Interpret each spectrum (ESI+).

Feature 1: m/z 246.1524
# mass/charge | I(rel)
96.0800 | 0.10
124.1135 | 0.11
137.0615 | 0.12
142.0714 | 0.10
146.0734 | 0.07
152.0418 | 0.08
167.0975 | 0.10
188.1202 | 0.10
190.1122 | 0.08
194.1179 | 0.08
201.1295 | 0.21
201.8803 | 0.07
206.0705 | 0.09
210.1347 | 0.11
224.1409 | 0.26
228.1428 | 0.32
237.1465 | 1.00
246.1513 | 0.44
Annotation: Mass differences fit H2O to 228.1428, CH3NO to 201.1295. Fragments with one fitting formula: 96.0800 C6H10N+. RT = 3.7 min

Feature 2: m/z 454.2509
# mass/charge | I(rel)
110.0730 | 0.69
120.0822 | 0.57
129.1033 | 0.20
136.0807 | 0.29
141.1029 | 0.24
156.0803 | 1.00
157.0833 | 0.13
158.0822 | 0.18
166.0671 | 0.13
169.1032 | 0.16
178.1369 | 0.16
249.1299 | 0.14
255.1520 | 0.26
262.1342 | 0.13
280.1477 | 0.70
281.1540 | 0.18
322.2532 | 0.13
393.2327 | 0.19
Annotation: Fragments with one fitting formula: 156.0803 C11H10N+, 141.1029 C7H13N2O+. RT = 3.9 min

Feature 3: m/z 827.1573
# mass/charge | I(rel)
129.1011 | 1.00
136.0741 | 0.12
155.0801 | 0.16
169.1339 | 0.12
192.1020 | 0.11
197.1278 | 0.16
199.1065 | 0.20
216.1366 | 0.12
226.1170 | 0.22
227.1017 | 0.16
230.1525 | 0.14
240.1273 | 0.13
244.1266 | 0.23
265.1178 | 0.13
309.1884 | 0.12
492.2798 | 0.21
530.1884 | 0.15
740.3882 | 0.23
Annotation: Fragments with one fitting formula: 169.1339 C9H17N2O+. RT = 4.0 min

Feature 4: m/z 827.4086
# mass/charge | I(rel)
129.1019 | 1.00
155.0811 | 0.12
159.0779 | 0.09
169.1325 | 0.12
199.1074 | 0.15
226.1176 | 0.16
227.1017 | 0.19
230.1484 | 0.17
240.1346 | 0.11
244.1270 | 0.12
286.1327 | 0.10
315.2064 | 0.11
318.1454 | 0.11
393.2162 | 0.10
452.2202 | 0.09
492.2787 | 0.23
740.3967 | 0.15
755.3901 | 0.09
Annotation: Unassigned. RT = 4.0 min

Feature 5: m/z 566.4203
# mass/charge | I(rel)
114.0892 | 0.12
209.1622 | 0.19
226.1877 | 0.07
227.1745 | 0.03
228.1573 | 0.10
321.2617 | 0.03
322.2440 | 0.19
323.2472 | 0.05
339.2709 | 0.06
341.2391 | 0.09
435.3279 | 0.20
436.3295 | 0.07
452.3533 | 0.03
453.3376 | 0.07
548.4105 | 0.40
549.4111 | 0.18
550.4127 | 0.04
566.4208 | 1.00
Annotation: Mass differences fit H2O to 548.4105. [M+H]+ of C30H55N5O5; best candidate, uncertain: O=C1CCCCCNC(=O)CCCCCNC(=O)CCCCCNC(=O)CCCCCNC(=O)CCCCCN1. (p = 0.56). RT = 4.2 min.
Candidates for C30H55N5O5 [M+H]+, with the chance of each: 56% O=C1CCCCCNC(=O)CCCCCNC(=O)CCCCCNC(=O)CCCCCNC(=O)CCCCCN1 | 44% not listed

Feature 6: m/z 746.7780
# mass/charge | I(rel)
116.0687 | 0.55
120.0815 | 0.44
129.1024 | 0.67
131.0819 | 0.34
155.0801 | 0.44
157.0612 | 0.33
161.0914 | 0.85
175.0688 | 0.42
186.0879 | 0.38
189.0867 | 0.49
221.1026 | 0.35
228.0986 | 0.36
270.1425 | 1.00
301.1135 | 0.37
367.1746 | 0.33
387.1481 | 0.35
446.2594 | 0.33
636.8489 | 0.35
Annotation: Fragments with one fitting formula: 129.1024 C6H13N2O+, 120.0815 C8H10N+, 116.0687 C5H10NO2+. Often a marker: 120.0815 (phenylalanine immonium); isomers are possible. RT = 4.4 min

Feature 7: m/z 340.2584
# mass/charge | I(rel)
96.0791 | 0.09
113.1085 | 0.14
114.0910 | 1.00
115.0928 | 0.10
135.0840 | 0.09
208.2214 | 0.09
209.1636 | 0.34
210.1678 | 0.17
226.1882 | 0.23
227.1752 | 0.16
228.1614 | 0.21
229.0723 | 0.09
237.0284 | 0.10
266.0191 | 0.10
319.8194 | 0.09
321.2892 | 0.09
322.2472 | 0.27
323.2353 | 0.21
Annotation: Mass differences fit H2O to 322.2472. Ion C18H34N3O3+, likely [M+H]+ of C18H33N3O3; structure open. (p = 0.75). RT = 4.5 min.
Candidates for C18H33N3O3 [M+H]+, with the chance of each: 15% O=C1CCCCCNC(=O)CCCCCNC(=O)CCCCCN1 | 85% not listed

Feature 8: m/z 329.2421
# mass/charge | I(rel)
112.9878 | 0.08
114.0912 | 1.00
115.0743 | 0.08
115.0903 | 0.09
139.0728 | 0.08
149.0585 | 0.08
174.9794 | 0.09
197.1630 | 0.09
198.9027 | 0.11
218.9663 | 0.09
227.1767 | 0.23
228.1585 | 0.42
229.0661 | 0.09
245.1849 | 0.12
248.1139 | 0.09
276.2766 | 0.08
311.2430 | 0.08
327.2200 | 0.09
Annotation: Ranked ion formulas (unconfirmed): C17H33N2O4+ (score 0.17, explains 44%). RT = 4.7 min

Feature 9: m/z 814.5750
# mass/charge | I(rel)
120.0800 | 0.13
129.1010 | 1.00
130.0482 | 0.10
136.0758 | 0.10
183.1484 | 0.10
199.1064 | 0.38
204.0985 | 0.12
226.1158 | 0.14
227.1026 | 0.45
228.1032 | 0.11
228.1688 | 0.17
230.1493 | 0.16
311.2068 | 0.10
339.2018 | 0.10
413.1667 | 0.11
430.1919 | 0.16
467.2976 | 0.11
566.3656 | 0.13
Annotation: Fragments with one fitting formula: 136.0758 C8H10NO+, 120.0800 C8H10N+. RT = 4.7 min

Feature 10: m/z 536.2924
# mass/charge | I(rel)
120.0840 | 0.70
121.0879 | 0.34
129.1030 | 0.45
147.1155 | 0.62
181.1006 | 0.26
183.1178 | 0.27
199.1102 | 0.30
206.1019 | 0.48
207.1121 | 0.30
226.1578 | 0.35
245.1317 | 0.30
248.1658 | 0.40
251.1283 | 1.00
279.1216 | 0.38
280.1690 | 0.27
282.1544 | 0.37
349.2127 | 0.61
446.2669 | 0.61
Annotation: Fragments with one fitting formula: 129.1030 C6H13N2O+. RT = 4.7 min

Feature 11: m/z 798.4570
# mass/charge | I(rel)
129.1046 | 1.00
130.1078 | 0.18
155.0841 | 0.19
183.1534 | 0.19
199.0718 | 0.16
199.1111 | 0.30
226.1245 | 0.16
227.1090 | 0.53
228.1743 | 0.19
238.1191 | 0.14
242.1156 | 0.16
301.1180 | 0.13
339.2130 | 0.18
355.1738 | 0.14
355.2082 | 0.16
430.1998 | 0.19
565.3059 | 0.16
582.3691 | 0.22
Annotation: No annotation. RT = 4.7 min

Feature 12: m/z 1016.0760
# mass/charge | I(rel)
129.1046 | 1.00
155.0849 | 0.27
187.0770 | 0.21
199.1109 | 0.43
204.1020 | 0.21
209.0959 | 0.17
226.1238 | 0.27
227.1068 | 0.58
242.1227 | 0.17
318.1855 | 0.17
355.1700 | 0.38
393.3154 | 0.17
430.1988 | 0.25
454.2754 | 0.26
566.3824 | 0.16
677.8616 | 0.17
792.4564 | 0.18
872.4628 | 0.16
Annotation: Fragments with one fitting formula: 155.0849 C12H11+. RT = 4.8 min

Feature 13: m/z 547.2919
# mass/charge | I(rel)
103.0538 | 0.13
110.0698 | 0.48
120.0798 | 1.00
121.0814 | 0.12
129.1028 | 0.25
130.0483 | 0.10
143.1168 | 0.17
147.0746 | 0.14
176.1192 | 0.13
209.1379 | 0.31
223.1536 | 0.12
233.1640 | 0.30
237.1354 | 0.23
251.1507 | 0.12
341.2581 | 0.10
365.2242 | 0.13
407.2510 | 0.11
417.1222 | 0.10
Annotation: Fragments with one fitting formula: 147.0746 C5H11N2O3+, 129.1028 C6H13N2O+, 103.0538 C8H7+. RT = 4.8 min

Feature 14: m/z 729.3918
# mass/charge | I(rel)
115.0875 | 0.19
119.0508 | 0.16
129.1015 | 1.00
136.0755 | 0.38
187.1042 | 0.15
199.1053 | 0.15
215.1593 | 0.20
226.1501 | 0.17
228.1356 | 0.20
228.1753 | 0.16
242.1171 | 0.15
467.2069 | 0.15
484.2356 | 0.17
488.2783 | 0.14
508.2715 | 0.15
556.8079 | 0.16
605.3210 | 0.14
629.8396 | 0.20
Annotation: Ion formula probably C35H53N8O9+. This ion alone may not settle the call. (p = 0.70). RT = 4.8 min

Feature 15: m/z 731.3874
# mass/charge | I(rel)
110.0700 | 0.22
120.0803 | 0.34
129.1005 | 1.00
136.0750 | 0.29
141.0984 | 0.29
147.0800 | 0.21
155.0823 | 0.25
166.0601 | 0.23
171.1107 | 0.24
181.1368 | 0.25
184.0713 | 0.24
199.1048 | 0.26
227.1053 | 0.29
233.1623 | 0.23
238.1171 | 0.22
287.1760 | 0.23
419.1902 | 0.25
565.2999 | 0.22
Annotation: Fragments with one fitting formula: 120.0803 C8H10N+. Often a marker: 120.0803 (phenylalanine immonium); isomers are possible. RT = 4.8 min

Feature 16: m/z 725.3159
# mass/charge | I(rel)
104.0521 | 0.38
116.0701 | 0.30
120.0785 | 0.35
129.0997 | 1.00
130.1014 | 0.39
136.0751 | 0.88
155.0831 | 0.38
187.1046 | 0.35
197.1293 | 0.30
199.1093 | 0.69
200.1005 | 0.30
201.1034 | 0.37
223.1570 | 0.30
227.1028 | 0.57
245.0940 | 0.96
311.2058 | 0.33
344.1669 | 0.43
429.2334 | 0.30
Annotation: Fragments with one fitting formula: 116.0701 C5H10NO2+. RT = 4.8 min

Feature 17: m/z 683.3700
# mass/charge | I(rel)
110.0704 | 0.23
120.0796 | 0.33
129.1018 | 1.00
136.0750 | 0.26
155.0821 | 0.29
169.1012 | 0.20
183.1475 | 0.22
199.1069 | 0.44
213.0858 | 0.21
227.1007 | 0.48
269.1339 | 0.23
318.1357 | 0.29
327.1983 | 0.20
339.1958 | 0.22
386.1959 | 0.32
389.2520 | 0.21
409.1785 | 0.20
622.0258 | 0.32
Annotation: Fragments with one fitting formula: 169.1012 C13H13+. RT = 4.8 min

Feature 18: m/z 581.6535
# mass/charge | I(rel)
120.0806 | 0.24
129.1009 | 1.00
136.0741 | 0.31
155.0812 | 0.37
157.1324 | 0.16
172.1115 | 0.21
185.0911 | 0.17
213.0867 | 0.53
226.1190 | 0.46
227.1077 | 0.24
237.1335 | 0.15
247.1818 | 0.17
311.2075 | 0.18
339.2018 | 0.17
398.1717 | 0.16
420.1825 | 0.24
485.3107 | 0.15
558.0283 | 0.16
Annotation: Fragments with one fitting formula: 172.1115 C12H14N+, 120.0806 C8H10N+. Often a marker: 120.0806 (phenylalanine immonium); isomers are possible. RT = 4.9 min

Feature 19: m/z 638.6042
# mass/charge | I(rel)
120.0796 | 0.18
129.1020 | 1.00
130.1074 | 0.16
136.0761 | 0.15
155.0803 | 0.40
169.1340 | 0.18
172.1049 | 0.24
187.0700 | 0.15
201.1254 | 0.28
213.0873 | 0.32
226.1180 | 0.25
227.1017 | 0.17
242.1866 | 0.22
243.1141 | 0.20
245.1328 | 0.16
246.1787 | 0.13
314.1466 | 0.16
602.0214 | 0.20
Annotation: Fragments with one fitting formula: 169.1340 C9H17N2O+, 136.0761 C8H10NO+. RT = 5.0 min

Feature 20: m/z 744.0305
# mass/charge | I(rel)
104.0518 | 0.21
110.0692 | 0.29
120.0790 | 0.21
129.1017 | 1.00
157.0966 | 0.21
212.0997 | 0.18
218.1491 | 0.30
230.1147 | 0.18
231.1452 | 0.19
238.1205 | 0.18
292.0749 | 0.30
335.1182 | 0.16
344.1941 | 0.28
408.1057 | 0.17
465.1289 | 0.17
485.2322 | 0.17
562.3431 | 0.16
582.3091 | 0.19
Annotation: No confident match or formula. RT = 5.1 min

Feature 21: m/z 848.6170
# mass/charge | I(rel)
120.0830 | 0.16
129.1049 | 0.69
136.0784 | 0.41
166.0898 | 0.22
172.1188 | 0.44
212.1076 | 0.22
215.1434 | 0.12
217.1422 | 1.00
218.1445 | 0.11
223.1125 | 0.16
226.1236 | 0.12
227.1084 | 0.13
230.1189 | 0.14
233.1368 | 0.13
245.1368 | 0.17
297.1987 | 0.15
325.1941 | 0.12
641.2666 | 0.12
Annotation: Not annotated. RT = 5.2 min

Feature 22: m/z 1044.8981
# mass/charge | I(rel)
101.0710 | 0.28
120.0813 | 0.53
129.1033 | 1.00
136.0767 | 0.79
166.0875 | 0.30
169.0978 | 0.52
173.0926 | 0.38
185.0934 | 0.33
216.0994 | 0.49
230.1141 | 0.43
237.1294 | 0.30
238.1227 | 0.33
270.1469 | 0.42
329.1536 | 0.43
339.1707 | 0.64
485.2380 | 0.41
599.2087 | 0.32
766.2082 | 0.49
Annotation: Fragments with one fitting formula: 120.0813 C8H10N+, 101.0710 C4H9N2O+. Often a marker: 120.0813 (phenylalanine immonium); isomers are possible. RT = 5.3 min

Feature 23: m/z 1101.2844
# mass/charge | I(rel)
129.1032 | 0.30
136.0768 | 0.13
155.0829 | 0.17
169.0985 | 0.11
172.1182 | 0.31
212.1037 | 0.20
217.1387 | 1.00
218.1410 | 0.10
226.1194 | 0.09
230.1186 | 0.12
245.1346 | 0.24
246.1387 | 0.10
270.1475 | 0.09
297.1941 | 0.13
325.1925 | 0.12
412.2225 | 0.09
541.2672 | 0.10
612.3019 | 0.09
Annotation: No confident match or formula. RT = 5.3 min

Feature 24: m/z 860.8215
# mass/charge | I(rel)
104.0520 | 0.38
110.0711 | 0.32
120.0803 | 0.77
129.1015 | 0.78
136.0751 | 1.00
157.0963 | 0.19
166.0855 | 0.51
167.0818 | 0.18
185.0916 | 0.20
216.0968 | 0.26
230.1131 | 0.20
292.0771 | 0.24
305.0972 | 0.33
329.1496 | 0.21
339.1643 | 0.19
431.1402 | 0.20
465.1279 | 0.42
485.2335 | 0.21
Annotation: Fragments with one fitting formula: 120.0803 C8H10N+. Often a marker: 120.0803 (phenylalanine immonium); isomers are possible. RT = 5.4 min

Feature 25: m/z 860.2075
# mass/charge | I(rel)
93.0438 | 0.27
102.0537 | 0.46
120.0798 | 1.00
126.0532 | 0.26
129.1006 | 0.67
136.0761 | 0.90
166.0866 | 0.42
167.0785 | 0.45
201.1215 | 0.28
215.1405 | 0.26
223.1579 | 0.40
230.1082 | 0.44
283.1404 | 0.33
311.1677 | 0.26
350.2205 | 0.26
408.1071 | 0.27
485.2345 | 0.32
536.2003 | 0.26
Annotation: Fragments with one fitting formula: 136.0761 C8H10NO+, 102.0537 C4H8NO2+. Often a marker: 136.0761 (tyrosine immonium); isomers are possible. RT = 5.7 min

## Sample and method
Sample origin: Homo sapiens
Mass spectrometer: maXis
Method: aqueous extract, maXis
Material: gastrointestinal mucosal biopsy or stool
Study: Human dataset
Repository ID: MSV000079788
